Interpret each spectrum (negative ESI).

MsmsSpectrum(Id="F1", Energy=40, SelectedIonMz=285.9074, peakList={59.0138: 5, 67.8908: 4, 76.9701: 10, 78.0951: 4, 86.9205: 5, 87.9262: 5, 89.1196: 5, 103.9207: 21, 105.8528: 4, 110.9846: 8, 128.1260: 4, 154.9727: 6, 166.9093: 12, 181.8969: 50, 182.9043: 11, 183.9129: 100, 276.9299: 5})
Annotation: Reads as inorganic or metal-containing ion. Estimated probability 0.65. RT 27 s.

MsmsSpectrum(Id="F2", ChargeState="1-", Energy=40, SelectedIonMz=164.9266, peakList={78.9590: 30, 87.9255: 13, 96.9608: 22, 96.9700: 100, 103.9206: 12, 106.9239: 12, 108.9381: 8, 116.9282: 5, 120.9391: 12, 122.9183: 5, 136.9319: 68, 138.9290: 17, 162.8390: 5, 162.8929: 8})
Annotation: Reads as inorganic or metal-containing ion. Estimated probability 0.80. The spectrum may be mixed. RT 31 s.

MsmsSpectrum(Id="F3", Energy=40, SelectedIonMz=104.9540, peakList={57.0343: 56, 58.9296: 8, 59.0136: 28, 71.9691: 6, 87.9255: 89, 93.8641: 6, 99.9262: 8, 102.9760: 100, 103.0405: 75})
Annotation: No annotation. RT 35 s.

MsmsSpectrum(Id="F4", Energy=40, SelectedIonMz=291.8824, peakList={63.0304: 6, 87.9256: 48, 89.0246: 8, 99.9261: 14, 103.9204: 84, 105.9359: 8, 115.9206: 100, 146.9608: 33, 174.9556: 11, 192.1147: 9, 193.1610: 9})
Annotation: Reads as inorganic or metal-containing ion. Estimated probability 0.80. RT 36 s.

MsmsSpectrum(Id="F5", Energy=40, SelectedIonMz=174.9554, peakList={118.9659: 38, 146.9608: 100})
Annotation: Reads as calcium adduct ion (CaC3H3O6-). Estimated probability 0.89. RT 37 s.

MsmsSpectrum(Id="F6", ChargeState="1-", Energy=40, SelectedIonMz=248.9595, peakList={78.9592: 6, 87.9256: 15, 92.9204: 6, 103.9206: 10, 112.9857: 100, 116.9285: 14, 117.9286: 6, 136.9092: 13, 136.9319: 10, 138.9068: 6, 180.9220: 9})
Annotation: Reads as inorganic or metal-containing ion. Estimated probability 0.80. RT 40 s.

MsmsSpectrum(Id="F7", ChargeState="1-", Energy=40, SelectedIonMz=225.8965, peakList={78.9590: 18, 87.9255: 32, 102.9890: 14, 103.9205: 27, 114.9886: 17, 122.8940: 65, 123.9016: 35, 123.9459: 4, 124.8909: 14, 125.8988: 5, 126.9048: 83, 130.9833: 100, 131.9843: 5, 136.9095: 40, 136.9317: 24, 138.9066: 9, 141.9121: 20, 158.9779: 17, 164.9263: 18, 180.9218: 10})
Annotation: Reads as inorganic or metal-containing ion. Estimated probability 0.80. RT 41 s.

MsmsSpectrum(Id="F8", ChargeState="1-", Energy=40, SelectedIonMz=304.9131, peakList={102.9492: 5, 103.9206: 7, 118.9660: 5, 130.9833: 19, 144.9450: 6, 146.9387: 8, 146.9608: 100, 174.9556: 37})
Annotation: Reads as inorganic or metal-containing ion. Estimated probability 0.80. RT 42 s.

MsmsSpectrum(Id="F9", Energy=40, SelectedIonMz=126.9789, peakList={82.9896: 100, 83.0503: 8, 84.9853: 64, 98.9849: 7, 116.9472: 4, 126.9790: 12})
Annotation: Losses from the precursor: CO2 to 82.9896. The spectrum may be mixed. RT 42 s.

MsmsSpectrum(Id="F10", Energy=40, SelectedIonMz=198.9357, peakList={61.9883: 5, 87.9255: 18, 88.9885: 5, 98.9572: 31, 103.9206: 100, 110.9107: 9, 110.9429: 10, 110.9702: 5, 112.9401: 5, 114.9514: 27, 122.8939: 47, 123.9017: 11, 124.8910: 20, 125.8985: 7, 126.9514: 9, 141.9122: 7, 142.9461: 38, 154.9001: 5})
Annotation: Reads as inorganic or metal-containing ion. Estimated probability 0.80. RT 42 s.

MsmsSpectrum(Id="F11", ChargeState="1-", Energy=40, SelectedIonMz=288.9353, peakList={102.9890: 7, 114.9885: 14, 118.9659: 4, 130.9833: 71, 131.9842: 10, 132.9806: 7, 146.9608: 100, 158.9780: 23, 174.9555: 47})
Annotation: Reads as inorganic or metal-containing ion. Estimated probability 0.80. RT 43 s.

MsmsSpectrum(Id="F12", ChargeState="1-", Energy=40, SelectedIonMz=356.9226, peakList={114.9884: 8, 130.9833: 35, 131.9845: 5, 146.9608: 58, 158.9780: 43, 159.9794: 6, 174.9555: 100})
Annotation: Reads as inorganic or metal-containing ion. Estimated probability 0.80. RT 43 s.

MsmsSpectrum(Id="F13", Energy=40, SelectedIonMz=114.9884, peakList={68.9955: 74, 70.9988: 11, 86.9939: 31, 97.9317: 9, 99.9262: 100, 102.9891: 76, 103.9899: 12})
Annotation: Losses from the precursor: CO to 86.9939, CO2 to 70.9988. RT 43 s.

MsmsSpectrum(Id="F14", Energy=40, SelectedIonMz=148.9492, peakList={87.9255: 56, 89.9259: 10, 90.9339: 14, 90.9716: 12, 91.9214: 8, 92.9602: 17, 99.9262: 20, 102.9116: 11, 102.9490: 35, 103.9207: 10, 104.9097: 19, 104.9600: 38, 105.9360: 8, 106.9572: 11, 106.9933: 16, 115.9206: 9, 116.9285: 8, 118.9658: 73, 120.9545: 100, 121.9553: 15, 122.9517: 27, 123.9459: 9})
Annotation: Reads as inorganic or metal-containing ion. Estimated probability 0.80. RT 43 s.

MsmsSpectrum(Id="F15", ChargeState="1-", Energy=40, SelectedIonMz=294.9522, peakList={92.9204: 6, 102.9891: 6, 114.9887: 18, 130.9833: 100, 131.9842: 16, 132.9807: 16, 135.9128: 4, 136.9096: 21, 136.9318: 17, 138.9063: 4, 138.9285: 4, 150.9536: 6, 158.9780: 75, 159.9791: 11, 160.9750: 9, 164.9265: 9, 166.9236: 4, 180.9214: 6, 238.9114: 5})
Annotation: Reads as inorganic or metal-containing ion. Estimated probability 0.80. RT 43 s.

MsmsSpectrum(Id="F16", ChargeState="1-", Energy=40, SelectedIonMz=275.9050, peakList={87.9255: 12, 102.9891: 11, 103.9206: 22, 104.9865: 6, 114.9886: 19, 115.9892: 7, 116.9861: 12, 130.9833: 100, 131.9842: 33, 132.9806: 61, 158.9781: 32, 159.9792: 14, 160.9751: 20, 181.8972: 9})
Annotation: Reads as inorganic or metal-containing ion. Estimated probability 0.80. RT 44 s.

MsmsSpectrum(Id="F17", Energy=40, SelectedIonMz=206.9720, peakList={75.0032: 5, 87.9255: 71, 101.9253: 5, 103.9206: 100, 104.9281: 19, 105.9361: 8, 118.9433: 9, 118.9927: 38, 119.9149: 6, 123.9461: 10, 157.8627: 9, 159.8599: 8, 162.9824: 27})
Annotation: Reads as inorganic or metal-containing ion. Estimated probability 0.80. RT 44 s.

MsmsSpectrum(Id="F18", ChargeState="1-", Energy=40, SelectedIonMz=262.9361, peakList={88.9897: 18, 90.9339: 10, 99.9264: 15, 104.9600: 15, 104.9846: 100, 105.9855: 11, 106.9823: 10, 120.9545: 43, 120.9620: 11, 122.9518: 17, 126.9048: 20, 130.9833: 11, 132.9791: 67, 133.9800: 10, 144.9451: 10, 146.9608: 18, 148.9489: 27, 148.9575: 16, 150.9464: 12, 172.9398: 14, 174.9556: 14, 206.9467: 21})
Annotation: Reads as inorganic or metal-containing ion. Estimated probability 0.80. RT 44 s.

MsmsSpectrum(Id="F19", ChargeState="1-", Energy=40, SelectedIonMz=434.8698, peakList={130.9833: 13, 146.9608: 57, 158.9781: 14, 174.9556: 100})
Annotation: Reads as inorganic or metal-containing ion. Estimated probability 0.80. RT 44 s.

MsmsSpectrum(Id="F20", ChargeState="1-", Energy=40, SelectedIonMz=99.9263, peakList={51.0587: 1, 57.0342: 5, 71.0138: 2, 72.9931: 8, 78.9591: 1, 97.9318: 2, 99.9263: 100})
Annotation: No annotation. RT 44 s.

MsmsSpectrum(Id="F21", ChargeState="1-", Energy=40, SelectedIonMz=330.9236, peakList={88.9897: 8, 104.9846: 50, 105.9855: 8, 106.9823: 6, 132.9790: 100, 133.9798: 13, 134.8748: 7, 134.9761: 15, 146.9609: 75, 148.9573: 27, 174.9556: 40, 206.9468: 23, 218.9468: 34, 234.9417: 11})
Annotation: Reads as inorganic or metal-containing ion. Estimated probability 0.80. RT 44 s.

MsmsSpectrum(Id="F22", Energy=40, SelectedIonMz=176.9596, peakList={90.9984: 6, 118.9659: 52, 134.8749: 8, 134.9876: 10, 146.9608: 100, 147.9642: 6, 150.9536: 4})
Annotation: Reads as inorganic or metal-containing ion. Estimated probability 0.80. RT 45 s.

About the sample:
Organism: Caenorhabditis elegans
Sample metadata: fraction: 4-4.5 min; method: negative mode; treatment: heat shock; fractionation: fraction 4-4.5 min
Title: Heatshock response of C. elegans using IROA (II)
